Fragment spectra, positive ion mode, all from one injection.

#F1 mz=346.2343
strong (>30%): 72.0810 [C4H10N+] 86.0965 [C5H12N+] 199.1808 [C11H23N2O+ (loss of C5H9NO4)]
medium (5-30%): 70.0654 [C4H8N+] 87.0998 116.0707 [C5H10NO2+] 125.0599 [C7H9O2+] 201.1236 [C9H17N2O3+ (loss of C7H15NO2)] 227.1754 [C12H23N2O2+ (loss of C4H9NO3)] 229.1182 [C10H17N2O4+ (loss of C6H15NO)]
Tentatively Leu-Thr-Ile, CCC(C)C(NC(=O)C(NC(=O)C(N)CC(C)C)C(C)O)C(=O)O or a related isomer (C16H31N3O5, [M+H]+). Eluted at 1.6 min.

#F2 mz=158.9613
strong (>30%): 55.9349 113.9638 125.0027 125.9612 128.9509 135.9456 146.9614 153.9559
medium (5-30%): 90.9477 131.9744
Likely inorganic or metal-containing ion. Eluted at 1.6 min.

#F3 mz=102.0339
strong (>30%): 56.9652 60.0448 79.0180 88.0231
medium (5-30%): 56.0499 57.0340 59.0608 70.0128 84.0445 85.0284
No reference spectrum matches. No formula scored well. Eluted at 1.6 min.

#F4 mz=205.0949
strong (>30%): 146.0601 [C9H8NO+ (loss of C2H5NO)] 188.0708 [C11H10NO2+ (loss of NH3)]
medium (5-30%): 70.0654 [C4H8N+ (loss of C7H5NO2)] 84.0808 [C5H10N+ (loss of C6H3NO2)] 110.0713 120.0809 [C8H10N+ (loss of C3H3NO2)] 123.0805 [C8H11O+ (loss of C3H2N2O)] 144.0809 [C10H10N+ (loss of CH3NO2)] 178.0496 189.0741
Tentatively Tryptophan, NC(Cc1c[nH]c2ccccc12)C(=O)O (C11H12N2O2, [M+H]+). Eluted at 1.6 min.
Ranked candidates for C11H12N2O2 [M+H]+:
  Tryptophan, NC(Cc1c[nH]c2ccccc12)C(=O)O (0.51)
  2-(1H-indol-3-ylmethylamino)acetic acid, O=C(O)CNCc1c[nH]c2ccccc12 (0.10)
  none of these (0.39)

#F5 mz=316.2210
strong (>30%): 70.0654 [C4H8N+] 72.0810 [C4H10N+] 86.0965 [C5H12N+] 116.0707 [C5H10NO2+] 171.1492 [C9H19N2O+ (loss of C6H11NO3)] 173.1286 [C8H17N2O2+ (loss of C7H13NO2)]
medium (5-30%): 125.0599 [C7H9O2+ (loss of C8H21N3O2)] 199.1444 [C10H19N2O2+ (loss of C5H11NO2)] 199.1808 [C11H23N2O+ (loss of C4H7NO3)] 201.1237 [C9H17N2O3+ (loss of C6H13NO)]
Tentative composition C15H30N3O4+. A better scan would help confirm this. Eluted at 1.6 min.

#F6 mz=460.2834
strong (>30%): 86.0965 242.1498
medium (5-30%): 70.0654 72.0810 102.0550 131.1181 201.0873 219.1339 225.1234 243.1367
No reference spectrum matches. No formula scored well. By mass alone: 102.0550 C4H8NO2+, 86.0965 C5H12N+, 72.0810 C4H10N+, 70.0654 C4H8N+. Eluted at 1.6 min.

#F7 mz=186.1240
strong (>30%): 70.0654 [C4H8N+ (loss of C4H8N2O2)] 72.0810 [C4H10N+ (loss of C4H6N2O2)] 84.0445 [C4H6NO+ (loss of C4H10N2O)] 84.0809 [C5H10N+ (loss of C3H6N2O2)] 86.0965 [C5H12N+ (loss of C3H4N2O2)] 110.0714 [C5H8N3+ (loss of C3H8O2)] 116.0707 [C5H10NO2+ (loss of C3H6N2)] 123.0806 126.0552 [C6H8NO2+ (loss of C2H8N2)] 146.0602
Tentative composition C8H16N3O2+. Eluted at 1.6 min.

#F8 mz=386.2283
strong (>30%): 70.0654 [C4H8N+] 110.0714 [C5H8N3+] 386.2286 [C18H32N3O6+ (precursor)]
medium (5-30%): 72.0810 [C4H10N+] 86.0964 [C5H12N+] 156.0767 [C6H10N3O2+] 175.1192 217.1183 [C9H17N2O4+ (loss of C9H15NO2)] 229.1545 [C11H21N2O3+ (loss of C7H11NO3)] 340.2230 [C17H30N3O4+ (loss of CH2O2)]
Ion C18H32N3O6+, likely [M+H]+ of C18H31N3O6; structure open. Eluted at 1.6 min.

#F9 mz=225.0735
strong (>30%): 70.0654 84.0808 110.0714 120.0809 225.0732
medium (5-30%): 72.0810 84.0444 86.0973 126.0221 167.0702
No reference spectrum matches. No formula scored well. By mass alone: 120.0809 C8H10N+, 84.0444 C4H6NO+, 72.0810 C4H10N+, 70.0654 C4H8N+. Eluted at 1.7 min.

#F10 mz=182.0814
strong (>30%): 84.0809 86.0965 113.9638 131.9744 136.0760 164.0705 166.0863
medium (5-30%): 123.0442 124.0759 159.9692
Ion C9H12NO3+, likely [M+H]+ of C9H11NO3; structure open. Eluted at 1.7 min.

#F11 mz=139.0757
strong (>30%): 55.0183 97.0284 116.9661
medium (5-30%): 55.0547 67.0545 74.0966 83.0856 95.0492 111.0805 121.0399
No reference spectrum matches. No formula scored well. Losses from the precursor: CO to 111.0805, C3H6 to 97.0284. By mass alone: 83.0856 C6H11+, 74.0966 C4H12N+, 67.0545 C5H7+, 55.0547 C4H7+, 55.0183 C3H3O+. Eluted at 1.7 min.

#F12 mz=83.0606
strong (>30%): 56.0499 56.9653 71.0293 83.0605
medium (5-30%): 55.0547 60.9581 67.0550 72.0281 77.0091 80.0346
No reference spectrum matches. No formula scored well. Losses from the precursor: HCN to 56.0499. By mass alone: 56.0499 C3H6N+, 55.0547 C4H7+. Eluted at 1.7 min.

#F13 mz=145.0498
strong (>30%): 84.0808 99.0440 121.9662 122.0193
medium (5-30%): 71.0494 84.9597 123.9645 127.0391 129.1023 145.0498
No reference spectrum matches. No formula scored well. Losses from the precursor: H2O to 127.0391, CH2O2 to 99.0440, C2H2O3 to 71.0494. Eluted at 1.7 min.

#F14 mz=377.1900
strong (>30%): 70.0654 [C4H8N+] 112.0757 [C6H10NO+] 116.0707 [C5H10NO2+] 120.0809 [C8H10N+] 136.0759 [C8H10NO+] 257.1492 [C12H21N2O4+ (loss of C4H8O4)] 341.1704 [C16H25N2O6+ (loss of 2 H2O)]
medium (5-30%): 72.0810 [C4H10N+] 215.1390 [C10H19N2O3+ (loss of C6H10O5)] 323.1956
Ion C16H29N2O8+, likely [M+H]+ of C16H28N2O8; structure open. Eluted at 1.7 min.

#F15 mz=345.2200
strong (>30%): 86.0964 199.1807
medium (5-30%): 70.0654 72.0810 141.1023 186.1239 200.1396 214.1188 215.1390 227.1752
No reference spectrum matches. Tentative formulas, best first: C17H33N2O3S+, score 0.26. By mass alone: 86.0964 C5H12N+, 72.0810 C4H10N+, 70.0654 C4H8N+. Eluted at 1.7 min.

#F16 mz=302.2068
strong (>30%): 86.0965 [C5H12N+] 157.1335 [C8H17N2O+ (loss of C6H11NO3)]
medium (5-30%): 70.0654 [C4H8N+] 72.0810 [C4H10N+] 74.0602 [C3H8NO+] 84.0444 [C4H6NO+] 84.0808 [C5H10N+] 137.0599 [C8H9O2+ (loss of C6H19N3O2)] 158.1371 185.1286 [C9H17N2O2+ (loss of C5H11NO2)]
Tentatively Ala-Ile-Val, CCC(C)C(NC(=O)C(C)N)C(=O)NC(C(=O)O)C(C)C or a related isomer (C14H27N3O4, [M+H]+). Eluted at 1.7 min.
Ranked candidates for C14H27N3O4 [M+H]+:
  Ala-Ile-Val, CCC(C)C(NC(=O)C(C)N)C(=O)NC(C(=O)O)C(C)C (0.55)
  Ala-Leu-Val, CC(C)CC(NC(=O)C(C)N)C(=O)NC(C(=O)O)C(C)C (0.06)
  none of these (0.39)

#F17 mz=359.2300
strong (>30%): 70.0654 [C4H8N+] 72.0810 [C4H10N+] 84.0809 [C5H10N+] 86.0965 [C5H12N+] 118.0863 [C5H12NO2+] 132.1021 [C6H14NO2+] 183.1131 [C9H15N2O2+ (loss of C7H16N2O3)] 197.1290 [C10H17N2O2+ (loss of C6H14N2O3)] 341.1531
medium (5-30%): 196.1447 [C10H18N3O+ (loss of C6H13NO4)]
Tentatively Gln-Val-Leu, CC(C)CC(NC(=O)C(NC(=O)C(N)CCC(N)=O)C(C)C)C(=O)O or a related isomer (C16H30N4O5, [M+H]+). Eluted at 1.7 min.
Ranked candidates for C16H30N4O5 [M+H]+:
  Gln-Val-Leu, CC(C)CC(NC(=O)C(NC(=O)C(N)CCC(N)=O)C(C)C)C(=O)O (0.17)
  Gln-Val-Ile, CCC(C)C(NC(=O)C(NC(=O)C(N)CCC(N)=O)C(C)C)C(=O)O (0.10)
  Gln-Leu-Val, CC(C)CC(NC(=O)C(N)CCC(N)=O)C(=O)NC(C(=O)O)C(C)C (0.05)
  none of these (0.68)

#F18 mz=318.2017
strong (>30%): 86.0964 [C5H12N+] 159.1127 [C7H15N2O2+ (loss of C7H13NO3)] 173.1285 [C8H17N2O2+ (loss of C6H11NO3)]
medium (5-30%): 60.0447 [C2H6NO+] 70.0654 [C4H8N+] 72.0810 [C4H10N+] 87.0553 [C3H7N2O+] 174.1322 187.1077 [C8H15N2O3+ (loss of C6H13NO2)] 201.1236 [C9H17N2O3+ (loss of C5H11NO2)]
Tentatively Ser-Val-Leu, CC(C)CC(NC(=O)C(NC(=O)C(N)CO)C(C)C)C(=O)O or a related isomer (C14H27N3O5, [M+H]+). Likely class: Carboxylic acids and derivatives. Eluted at 1.8 min.
Ranked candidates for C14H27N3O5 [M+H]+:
  Ser-Val-Ile, CCC(C)C(NC(=O)C(NC(=O)C(N)CO)C(C)C)C(=O)O (0.20)
  Ser-Val-Leu, CC(C)CC(NC(=O)C(NC(=O)C(N)CO)C(C)C)C(=O)O (0.15)
  Ser-Leu-Val, CC(C)CC(NC(=O)C(N)CO)C(=O)NC(C(=O)O)C(C)C (0.07)
  none of these (0.58)

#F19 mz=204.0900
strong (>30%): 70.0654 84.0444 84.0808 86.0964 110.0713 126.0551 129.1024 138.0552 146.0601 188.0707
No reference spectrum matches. No formula scored well. By mass alone: 86.0964 C5H12N+, 84.0808 C5H10N+, 84.0444 C4H6NO+, 70.0654 C4H8N+. Eluted at 1.8 min.

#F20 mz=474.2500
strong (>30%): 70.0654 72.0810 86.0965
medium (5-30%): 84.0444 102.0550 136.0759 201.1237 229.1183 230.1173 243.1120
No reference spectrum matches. No formula scored well. By mass alone: 102.0550 C4H8NO2+, 86.0965 C5H12N+, 84.0444 C4H6NO+, 72.0810 C4H10N+, 70.0654 C4H8N+. Eluted at 1.8 min.

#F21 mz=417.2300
strong (>30%): 70.0654 [C4H8N+] 72.0810 [C4H10N+] 86.0964 [C5H12N+]
medium (5-30%): 84.0444 [C4H6NO+] 102.0549 [C4H8NO2+] 186.0876 [C7H12N3O3+] 187.0716 [C7H11N2O4+] 201.1235 [C9H17N2O3+] 229.1180 [C10H17N2O4+ (loss of C8H16N2O3)] 231.1702 [C11H23N2O3+ (loss of C7H10N2O4)]
Ion C18H33N4O7+, likely [M+H]+ of C18H32N4O7; structure open. A better scan would help confirm this. Eluted at 1.8 min.

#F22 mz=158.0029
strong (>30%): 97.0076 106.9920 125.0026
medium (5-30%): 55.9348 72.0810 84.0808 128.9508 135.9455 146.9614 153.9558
Likely inorganic or metal-containing ion. A better scan would help confirm this. Eluted at 1.9 min.

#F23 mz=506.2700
strong (>30%): 70.0654 [C4H8N+] 86.0965 [C5H12N+] 136.0760 [C8H10NO+] 228.1340 233.1285
medium (5-30%): 72.0811 [C4H10N+] 116.0707 [C5H10NO2+] 120.0810 [C8H10N+] 215.1391 229.1181
Tentative composition C27H40NO8+. This spectrum alone may not be enough to confirm it. Eluted at 1.9 min.

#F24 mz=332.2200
strong (>30%): 70.0654 [C4H8N+] 72.0810 [C4H10N+] 74.0602 [C3H8NO+] 86.0964 [C5H12N+] 173.1285 [C8H17N2O2+ (loss of C7H13NO3)] 187.1443 [C9H19N2O2+ (loss of C6H11NO3)] 188.0708 215.1390 [C10H19N2O3+ (loss of C5H11NO2)]
medium (5-30%): 201.1237 [C9H17N2O3+ (loss of C6H13NO2)] 219.1339 [C9H19N2O4+ (loss of C6H11NO)]
Ion C15H30N3O5+, likely [M+H]+ of C15H29N3O5; structure open. Eluted at 1.9 min.
Ranked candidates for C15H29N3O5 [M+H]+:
  Thr-Val-Leu, CC(C)CC(NC(=O)C(NC(=O)C(N)C(C)O)C(C)C)C(=O)O (0.20)
  Thr-Val-Ile, CCC(C)C(NC(=O)C(NC(=O)C(N)C(C)O)C(C)C)C(=O)O (0.14)
  none of these (0.66)

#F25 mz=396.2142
strong (>30%): 86.0964 [C5H12N+] 142.1227 [C8H16NO+] 187.1442 [C9H19N2O2+] 215.1389 [C10H19N2O3+ (loss of C9H11NO3)]
medium (5-30%): 70.0654 [C4H8N+] 74.0602 [C3H8NO+] 110.0713 [C5H8N3+] 136.0759 [C8H10NO+] 182.0812 [C9H12NO3+] 283.1279 [C13H19N2O5+ (loss of C6H11NO)]
Ion C19H30N3O6+, likely [M+H]+ of C19H29N3O6; structure open. Likely class: Polypeptides. Eluted at 1.9 min.
Ranked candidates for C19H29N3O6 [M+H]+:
  Thr-Leu-Tyr, CC(C)CC(NC(=O)C(N)C(C)O)C(=O)NC(Cc1ccc(O)cc1)C(=O)O (0.27)
  Thr-Ile-Tyr, CCC(C)C(NC(=O)C(N)C(C)O)C(=O)NC(Cc1ccc(O)cc1)C(=O)O (0.11)
  none of these (0.62)

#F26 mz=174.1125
strong (>30%): 70.0654 [C4H8N+ (loss of C4H8O3)] 84.0808 [C5H10N+ (loss of C3H6O3)] 86.0965 [C5H12N+ (loss of C3H4O3)] 90.0550 [C3H8NO2+ (loss of C5H8O)] 128.1071 [C7H14NO+ (loss of CH2O2)]
medium (5-30%): 57.0703 [C4H9+ (loss of C4H7NO3)] 60.0560 72.0810 [C4H10N+ (loss of C4H6O3)] 116.0707 [C5H10NO2+ (loss of C3H6O)] 132.1021 [C6H14NO2+ (loss of C2H2O)]
Ion C8H16NO3+, likely [M+H]+ of C8H15NO3; structure open. Likely class: Carboxylic acids and derivatives. A better scan would help confirm this. Eluted at 1.9 min.
Ranked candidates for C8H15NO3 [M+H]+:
  N-acetyl-l-leucine, CC(=O)NC(CC(C)C)C(=O)O (0.34)
  N-acetyl-d-norleucine, CCCCC(NC(C)=O)C(=O)O (0.10)
  N-Acetyl-allo-isoleucine, CCC(C)C(NC(C)=O)C(=O)O (0.04)
  none of these (0.52)

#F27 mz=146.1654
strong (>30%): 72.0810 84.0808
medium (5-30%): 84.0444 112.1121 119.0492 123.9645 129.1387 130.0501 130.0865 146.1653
Likely spermidine, NCCCCNCCCN (C7H19N3, [M+H]+). Some main peaks are unassigned, so the spectrum may be mixed. Eluted at 2.0 min.

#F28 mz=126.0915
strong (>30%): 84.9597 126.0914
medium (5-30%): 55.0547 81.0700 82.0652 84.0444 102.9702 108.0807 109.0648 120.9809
The ion is C7H12NO+. Eluted at 2.0 min.

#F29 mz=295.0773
strong (>30%): 108.0113 [C2H6NO2S+ (loss of C8H13NO2S)] 126.0220 [C2H8NO3S+ (loss of C8H11NOS)] 212.0046 [C5H10NO4S2+ (loss of C5H9N)] 295.0771 [C10H19N2O4S2+ (precursor)]
medium (5-30%): 58.9954 [C2H3S+] 84.0808 [C5H10N+] 86.0964 [C5H12N+] 86.9898 [C3H3OS+] 142.0686 [C7H12NS+ (loss of C3H7NO4S)] 193.9942 [C5H8NO3S2+ (loss of C5H11NO)]
Ion C10H19N2O4S2+, likely [M+H]+ of C10H18N2O4S2; structure open. Eluted at 2.0 min.
Ranked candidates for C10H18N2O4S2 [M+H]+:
  CCC(C)C1=NC(C(=O)NCCS(=O)(=O)O)CS1 (0.48)
  none of these (0.52)

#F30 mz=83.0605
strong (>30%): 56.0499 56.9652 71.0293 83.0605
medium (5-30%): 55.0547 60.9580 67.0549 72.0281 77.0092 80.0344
The ion is C4H7N2+. A better scan would help confirm this. Eluted at 2.0 min.

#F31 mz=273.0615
strong (>30%): 273.0612 [C12H9N4O4+ (precursor)]
medium (5-30%): 86.0964 202.0613 [C10H8N3O2+ (loss of C2HNO2)] 246.0505 [C11H8N3O4+ (loss of HCN)]
weak (<5%): 70.0653 84.0808 186.1059 203.0649 247.0537 248.0662
Ion C12H9N4O4+, likely [M+H]+ of C12H8N4O4; structure open. Likely class: Pteridines and derivatives. Eluted at 2.1 min.
Ranked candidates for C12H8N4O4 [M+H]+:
  5-methyl-[1,3]benzodioxolo[5,6-g]pteridine-7,9-dione, Cn1c2nc(=O)[nH]c(=O)c-2nc2cc3c(cc21)OCO3 (0.11)
  7-methyl-2,4-dioxo-1H-benzo[g]pteridine-8-carboxylic acid, Cc1cc2nc3c(=O)[nH]c(=O)[nH]c3nc2cc1C(=O)O (0.08)
  8-methyl-2,4-dioxo-1H-benzo[g]pteridine-7-carboxylic acid, Cc1cc2nc3[nH]c(=O)[nH]c(=O)c3nc2cc1C(=O)O (0.07)
  none of these (0.74)

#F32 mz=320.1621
strong (>30%): 70.0654 [C4H8N+] 72.0810 [C4H10N+] 86.0964 [C5H12N+] 104.0528 [C4H10NS+] 116.0706 [C5H10NO2+] 120.0809 [C8H10N+] 143.1180 [C7H15N2O+ (loss of C6H11NO3S)] 177.1022 [C10H13N2O+ (loss of C3H13NO3S)]
medium (5-30%): 110.0714 [C5H8N3+] 127.0867 [C6H11N2O+ (loss of C7H15NO3S)]
Tentative composition C13H26N3O4S+. Eluted at 2.1 min.
Ranked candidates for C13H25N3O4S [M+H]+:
  Gly-Met-Ile, CCC(C)C(NC(=O)C(CCSC)NC(=O)CN)C(=O)O (0.12)
  none of these (0.88)

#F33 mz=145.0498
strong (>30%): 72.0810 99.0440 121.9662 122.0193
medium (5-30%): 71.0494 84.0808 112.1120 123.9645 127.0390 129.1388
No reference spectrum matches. No formula scored well. Losses from the precursor: H2O to 127.0390, CH2O2 to 99.0440, C2H2O3 to 71.0494. Eluted at 2.1 min.

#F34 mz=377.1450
strong (>30%): 243.0873 377.1454 [C17H21N4O6+ (precursor)]
medium (5-30%): 69.0337 [C4H5O+] 70.0654 [C4H8N+] 72.0810 [C4H10N+] 86.0964 [C5H12N+] 99.0441 [C5H7O2+] 120.0808 [C8H10N+] 244.0908 323.1957
Likely Riboflavin, Cc1cc2nc3c(=O)[nH]c(=O)nc-3n(CC(O)C(O)C(O)CO)c2cc1C (C17H20N4O6, [M+H]+). Likely class: Pteridines and derivatives. Eluted at 2.1 min.
Ranked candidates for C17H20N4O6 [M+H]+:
  Riboflavin, Cc1cc2nc3c(=O)[nH]c(=O)nc-3n(CC(O)C(O)C(O)CO)c2cc1C (0.81)
  Cc1cc2nc3[nH]c(=O)n(CC(O)C(O)C(O)CO)c(=O)c3nc2cc1C (0.04)
  none of these (0.15)

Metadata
Organism or sample type: Mus musculus
Acquired on: Q Exactive
Study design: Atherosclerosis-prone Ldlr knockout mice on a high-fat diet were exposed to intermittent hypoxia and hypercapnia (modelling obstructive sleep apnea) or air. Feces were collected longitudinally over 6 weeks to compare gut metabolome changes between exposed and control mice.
Method: RPLC positive mode Q Exactive
Genotype: Ldlr knockout
Medium: high-fat diet
Material: feces
Time: age 14.5 weeks
Treatment: intermittent hypoxia and hypercapnia
Health: obstructive sleep apnea model
Title: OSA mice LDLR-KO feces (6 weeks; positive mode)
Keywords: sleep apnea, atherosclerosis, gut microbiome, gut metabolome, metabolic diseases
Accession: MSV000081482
